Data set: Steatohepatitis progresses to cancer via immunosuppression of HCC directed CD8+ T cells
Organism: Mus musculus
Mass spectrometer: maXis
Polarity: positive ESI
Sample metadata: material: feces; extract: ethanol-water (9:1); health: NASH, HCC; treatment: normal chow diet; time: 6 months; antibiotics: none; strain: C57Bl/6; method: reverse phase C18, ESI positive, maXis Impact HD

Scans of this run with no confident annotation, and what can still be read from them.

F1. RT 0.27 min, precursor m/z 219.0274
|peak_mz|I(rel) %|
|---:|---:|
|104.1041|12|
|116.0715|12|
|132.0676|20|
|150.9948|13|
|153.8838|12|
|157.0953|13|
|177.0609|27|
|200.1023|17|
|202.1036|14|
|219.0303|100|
Likely inorganic or metal-containing ion. This scan alone may not settle the call.

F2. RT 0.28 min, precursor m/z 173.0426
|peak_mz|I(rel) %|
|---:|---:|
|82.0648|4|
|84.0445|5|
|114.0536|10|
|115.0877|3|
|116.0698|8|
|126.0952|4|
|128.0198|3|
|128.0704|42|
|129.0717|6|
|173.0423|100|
No confident match or formula.

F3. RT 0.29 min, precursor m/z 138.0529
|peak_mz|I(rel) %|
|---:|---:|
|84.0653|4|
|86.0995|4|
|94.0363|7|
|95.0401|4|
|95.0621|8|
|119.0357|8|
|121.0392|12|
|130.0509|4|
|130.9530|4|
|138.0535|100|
Best ion formula, uncertain: C5H9NNaO2+. May be an in-source fragment.

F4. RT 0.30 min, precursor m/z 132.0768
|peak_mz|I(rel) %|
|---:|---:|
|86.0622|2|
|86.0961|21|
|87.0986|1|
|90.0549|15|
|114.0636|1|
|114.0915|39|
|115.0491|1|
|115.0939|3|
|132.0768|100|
Composition C4H10N3O2+; not identified further.

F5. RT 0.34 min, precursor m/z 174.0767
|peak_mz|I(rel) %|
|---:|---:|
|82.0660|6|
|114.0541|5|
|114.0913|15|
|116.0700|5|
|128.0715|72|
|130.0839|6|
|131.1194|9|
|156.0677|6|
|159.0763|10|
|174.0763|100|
Fragments: 128.0715 C6H10NO2+, 116.0700 C5H10NO2+, 114.0541 C5H8NO2+, 82.0660 C5H8N+. Likely formula C7H11NO4 ([M+H]+, ion C7H12NO4+). Likely class: Carboxylic acids and derivatives.
Candidates for C7H11NO4 [M+H]+, with the chance of each: 0.22 ACPD, NC1(C(=O)O)CCC(C(=O)O)C1 | 0.78 none of these

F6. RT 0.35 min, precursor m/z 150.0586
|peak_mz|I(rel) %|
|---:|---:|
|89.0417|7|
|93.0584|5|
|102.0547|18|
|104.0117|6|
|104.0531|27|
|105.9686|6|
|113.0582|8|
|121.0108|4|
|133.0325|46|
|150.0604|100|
Candidate ion formulas, none certain: C5H12NO2S+ 0.80. The first would be C5H11NO2S as [M+H]+. Neutral losses: NH3 to 133.0325, CH2O2 to 104.0531, CH4S to 102.0547. Small ions: 102.0547 C4H8NO2+.

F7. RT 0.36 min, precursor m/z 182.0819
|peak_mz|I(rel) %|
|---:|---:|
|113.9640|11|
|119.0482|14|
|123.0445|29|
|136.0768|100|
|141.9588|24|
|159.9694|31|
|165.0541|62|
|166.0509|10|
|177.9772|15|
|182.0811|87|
Neutral losses: NH3 to 165.0541, CH2O2 to 136.0768.

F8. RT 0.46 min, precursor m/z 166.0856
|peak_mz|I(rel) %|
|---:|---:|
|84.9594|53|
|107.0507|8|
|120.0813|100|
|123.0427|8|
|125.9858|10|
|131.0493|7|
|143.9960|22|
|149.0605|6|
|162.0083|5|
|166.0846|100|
Fragments: 123.0427 C7H7O2+, 120.0813 C8H10N+, 107.0507 C7H7O+. [M+H]+ of C9H11NO2; best candidate, uncertain: Phenylalanine, NC(Cc1ccccc1)C(=O)O.
Candidates for C9H11NO2 [M+H]+, with the chance of each: 0.61 Phenylalanine, NC(Cc1ccccc1)C(=O)O | 0.39 none of these

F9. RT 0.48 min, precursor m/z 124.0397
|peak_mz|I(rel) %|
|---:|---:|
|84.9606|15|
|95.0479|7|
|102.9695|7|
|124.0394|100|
Best ion formula, uncertain: C6H6NO2+.

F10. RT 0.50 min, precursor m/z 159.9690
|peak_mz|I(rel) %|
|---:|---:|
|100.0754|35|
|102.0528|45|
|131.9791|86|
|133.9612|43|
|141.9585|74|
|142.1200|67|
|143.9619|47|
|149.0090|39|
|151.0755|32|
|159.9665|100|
Neutral losses: H2O to 141.9585.

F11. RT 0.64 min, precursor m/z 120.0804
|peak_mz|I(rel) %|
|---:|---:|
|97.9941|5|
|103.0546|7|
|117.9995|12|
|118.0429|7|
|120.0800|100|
Best ion formula, uncertain: C8H10N+.

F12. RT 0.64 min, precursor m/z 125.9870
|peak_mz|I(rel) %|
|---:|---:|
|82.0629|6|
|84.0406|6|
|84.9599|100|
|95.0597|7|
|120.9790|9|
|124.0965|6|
Probably not a sample metabolite as such: calcium adduct ion, CaC3H4NO2+.

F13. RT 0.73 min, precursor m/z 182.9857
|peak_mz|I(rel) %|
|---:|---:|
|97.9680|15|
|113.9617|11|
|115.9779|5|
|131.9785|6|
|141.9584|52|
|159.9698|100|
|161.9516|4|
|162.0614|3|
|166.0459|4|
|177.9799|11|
Likely inorganic or metal-containing ion.

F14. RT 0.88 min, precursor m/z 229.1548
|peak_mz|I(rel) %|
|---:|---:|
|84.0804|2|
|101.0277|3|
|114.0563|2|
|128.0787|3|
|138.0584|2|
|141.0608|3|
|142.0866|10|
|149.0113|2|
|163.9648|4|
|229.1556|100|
Small ions: 114.0563 C5H8NO2+, 84.0804 C5H10N+. Commonly read as 84.0804 (lysine or pipecolate immonium), though other structures fit.

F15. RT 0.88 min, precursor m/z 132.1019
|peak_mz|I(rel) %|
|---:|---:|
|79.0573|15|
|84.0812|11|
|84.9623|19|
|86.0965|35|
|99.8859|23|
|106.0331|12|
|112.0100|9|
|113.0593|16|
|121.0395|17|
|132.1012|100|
Likely formula C6H13NO2 ([M+H]+, ion C6H14NO2+).

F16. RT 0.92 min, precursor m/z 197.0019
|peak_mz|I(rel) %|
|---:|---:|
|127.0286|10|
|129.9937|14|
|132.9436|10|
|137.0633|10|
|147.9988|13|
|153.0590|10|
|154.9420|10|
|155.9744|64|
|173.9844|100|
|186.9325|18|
Likely inorganic or metal-containing ion. This scan alone may not settle the call.

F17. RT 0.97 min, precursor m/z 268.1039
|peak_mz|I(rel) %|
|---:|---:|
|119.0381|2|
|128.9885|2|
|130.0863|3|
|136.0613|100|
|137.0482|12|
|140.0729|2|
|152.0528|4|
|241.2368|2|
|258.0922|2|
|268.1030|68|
[M+H]+ of C10H13N5O4; best candidate, uncertain: Adenosine, Nc1ncnc2c1ncn2C1OC(CO)C(O)C1O. Likely class: Purine nucleosides.
Candidates for C10H13N5O4 [M+H]+, with the chance of each: 0.70 Adenosine, Nc1ncnc2c1ncn2C1OC(CO)C(O)C1O | 0.30 none of these

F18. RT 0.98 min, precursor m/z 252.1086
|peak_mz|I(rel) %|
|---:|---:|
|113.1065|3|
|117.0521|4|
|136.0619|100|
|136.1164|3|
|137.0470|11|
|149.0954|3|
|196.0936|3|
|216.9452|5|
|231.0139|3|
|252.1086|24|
[M+H]+ of C10H13N5O3; best candidate, uncertain: Deoxyadenosine, Nc1ncnc2c1ncn2C1CC(O)C(CO)O1.
Candidates for C10H13N5O3 [M+H]+, with the chance of each: 0.57 Deoxyadenosine, Nc1ncnc2c1ncn2C1CC(O)C(CO)O1 | 0.04 5'-deoxyadenosine, CC1OC(n2cnc3c(N)ncnc32)C(O)C1O | 0.04 cordycepin, Nc1ncnc2c1ncn2C1OC(CO)CC1O | 0.35 none of these

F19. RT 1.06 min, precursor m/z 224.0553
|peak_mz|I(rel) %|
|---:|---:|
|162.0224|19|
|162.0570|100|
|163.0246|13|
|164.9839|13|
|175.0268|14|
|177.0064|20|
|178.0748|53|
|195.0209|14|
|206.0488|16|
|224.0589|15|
Composition C10H10NO5+; not identified further. This scan alone may not settle the call. Some main peaks are unassigned, so the spectrum may be mixed.

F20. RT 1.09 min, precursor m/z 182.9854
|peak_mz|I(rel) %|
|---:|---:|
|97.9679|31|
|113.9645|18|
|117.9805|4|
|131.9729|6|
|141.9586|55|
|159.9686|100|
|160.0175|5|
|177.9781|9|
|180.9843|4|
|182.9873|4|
Likely inorganic or metal-containing ion.

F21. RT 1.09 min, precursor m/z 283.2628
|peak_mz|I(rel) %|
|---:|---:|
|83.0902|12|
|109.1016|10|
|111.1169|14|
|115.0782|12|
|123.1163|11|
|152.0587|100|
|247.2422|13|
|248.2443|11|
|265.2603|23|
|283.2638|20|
Best ion formula, uncertain: C18H35O2+. This scan alone may not settle the call. Some main peaks are unassigned, so the spectrum may be mixed.

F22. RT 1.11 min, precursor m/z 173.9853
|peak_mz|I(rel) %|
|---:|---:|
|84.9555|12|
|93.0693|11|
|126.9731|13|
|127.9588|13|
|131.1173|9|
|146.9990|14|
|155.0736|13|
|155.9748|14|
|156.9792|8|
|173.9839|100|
Best ion formula, uncertain: C3H3ClFN3NaO+. This scan alone may not settle the call.

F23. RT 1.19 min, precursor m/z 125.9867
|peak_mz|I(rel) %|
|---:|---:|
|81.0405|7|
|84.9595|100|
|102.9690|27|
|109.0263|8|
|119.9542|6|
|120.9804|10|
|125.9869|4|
Probably not a sample metabolite as such: calcium adduct ion, CaC3H4NO2+.

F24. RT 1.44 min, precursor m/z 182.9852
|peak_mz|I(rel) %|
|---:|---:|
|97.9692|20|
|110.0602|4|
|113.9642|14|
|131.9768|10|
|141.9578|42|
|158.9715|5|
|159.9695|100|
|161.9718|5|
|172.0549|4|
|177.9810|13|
Likely inorganic or metal-containing ion.

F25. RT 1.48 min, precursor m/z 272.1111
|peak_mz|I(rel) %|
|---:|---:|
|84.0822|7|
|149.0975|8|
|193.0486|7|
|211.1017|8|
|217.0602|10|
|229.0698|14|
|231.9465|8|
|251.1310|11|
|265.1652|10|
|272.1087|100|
Best ion formula, uncertain: C10H19NNaO6+. This ion alone may not settle the call.

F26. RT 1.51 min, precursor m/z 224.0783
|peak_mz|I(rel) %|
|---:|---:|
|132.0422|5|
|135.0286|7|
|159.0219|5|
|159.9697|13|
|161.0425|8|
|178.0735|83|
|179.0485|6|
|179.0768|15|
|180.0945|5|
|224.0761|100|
Likely formula C8H9N5O3 ([M+H]+, ion C8H10N5O3+). This scan alone may not settle the call.
Candidates for C8H9N5O3 [M+H]+, with the chance of each: 0.22 N2-Carboxyethyl-guanine, O=C(O)CCNc1nc2nc[nH]c2c(=O)[nH]1 | 0.04 2-[(6-oxo-1,7-dihydropurin-2-yl)amino]propanoic acid, CC(Nc1nc2nc[nH]c2c(=O)[nH]1)C(=O)O | 0.74 none of these

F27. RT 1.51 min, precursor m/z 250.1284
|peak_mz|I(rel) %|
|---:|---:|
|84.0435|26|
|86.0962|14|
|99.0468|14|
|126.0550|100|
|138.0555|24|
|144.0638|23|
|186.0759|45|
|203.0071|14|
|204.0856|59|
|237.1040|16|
Best ion formula, uncertain: C10H20NO6+.
Candidates for C10H19NO6 [M+H]+, with the chance of each: 0.21 CCOC1OC(CO)C(O)C(O)C1NC(C)=O | 0.79 none of these

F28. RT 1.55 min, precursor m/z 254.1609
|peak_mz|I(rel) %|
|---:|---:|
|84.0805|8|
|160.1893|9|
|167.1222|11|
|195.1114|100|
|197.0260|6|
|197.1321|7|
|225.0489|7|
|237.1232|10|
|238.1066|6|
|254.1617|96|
Likely formula C11H19N5O2 ([M+H]+, ion C11H20N5O2+). Likely class: Carboxylic acids and derivatives. This scan alone may not settle the call.
Candidates for C11H19N5O2 [M+H]+, with the chance of each: 0.46 Verpacamide A, NC(N)=NCCCC1NC(=O)C2CCCN2C1=O | 0.54 none of these

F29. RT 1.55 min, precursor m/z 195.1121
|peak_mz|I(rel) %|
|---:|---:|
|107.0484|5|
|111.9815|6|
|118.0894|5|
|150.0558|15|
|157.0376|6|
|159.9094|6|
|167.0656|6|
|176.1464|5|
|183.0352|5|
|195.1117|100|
Best ion formula, uncertain: C10H15N2O2+. This scan alone may not settle the call.

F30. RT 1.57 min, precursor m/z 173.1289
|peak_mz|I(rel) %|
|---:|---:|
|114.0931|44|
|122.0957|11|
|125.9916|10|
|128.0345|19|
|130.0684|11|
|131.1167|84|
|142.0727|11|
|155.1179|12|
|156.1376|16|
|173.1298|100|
Likely formula C8H16N2O2 ([M+H]+, ion C8H17N2O2+).

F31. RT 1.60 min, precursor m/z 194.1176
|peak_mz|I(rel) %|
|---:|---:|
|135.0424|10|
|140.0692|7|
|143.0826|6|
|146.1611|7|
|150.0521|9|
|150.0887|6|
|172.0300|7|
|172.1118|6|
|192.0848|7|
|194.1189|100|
Best ion formula, uncertain: C11H16NO2+.

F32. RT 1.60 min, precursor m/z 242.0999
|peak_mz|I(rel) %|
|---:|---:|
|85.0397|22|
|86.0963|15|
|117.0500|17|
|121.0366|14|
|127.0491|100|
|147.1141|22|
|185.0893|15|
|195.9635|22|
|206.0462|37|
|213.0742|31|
Small ions: 86.0963 C5H12N+, 85.0397 C3H5N2O+.

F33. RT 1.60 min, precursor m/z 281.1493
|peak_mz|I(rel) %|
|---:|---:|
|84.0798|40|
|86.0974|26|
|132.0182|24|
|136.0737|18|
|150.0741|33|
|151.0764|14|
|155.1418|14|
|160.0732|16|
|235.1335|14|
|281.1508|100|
Composition C14H21N2O4+; not identified further. This scan alone may not settle the call.

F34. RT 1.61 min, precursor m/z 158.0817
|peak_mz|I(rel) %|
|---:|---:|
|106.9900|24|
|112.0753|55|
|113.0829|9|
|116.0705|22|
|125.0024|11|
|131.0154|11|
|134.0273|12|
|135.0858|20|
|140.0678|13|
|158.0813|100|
Fragment formulas: 116.0705 C5H10NO2+, 112.0753 C6H10NO+. Likely formula C7H11NO3 ([M+H]+, ion C7H12NO3+).
